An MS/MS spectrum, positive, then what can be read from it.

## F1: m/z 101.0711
mass_to_charge: 59.0609 abundance: 100 ann: C2H7N2+ (C2H2O lost)
mass_to_charge: 60.0449 abundance: 19 ann: C2H6NO+ (C2H3N lost)
mass_to_charge: 101.0711 abundance: 7 ann: C4H9N2O+ precursor
Annotation: Ion C4H9N2O+, likely [M+H]+ of C4H8N2O; structure open. (p = 0.90). tR 411 s.
Ranked candidates for C4H8N2O [M+H]+: N-(aziridin-1-yl)acetamide, CC(=O)NN1CC1 (5%); N-(1-hydroxyethenyl)-N'-methylmethanimidamide, C=C(O)NC=NC (4%); 1-(2-methyldiaziridin-1-yl)ethanone, CC(=O)N1CN1C (3%); not listed (88%)
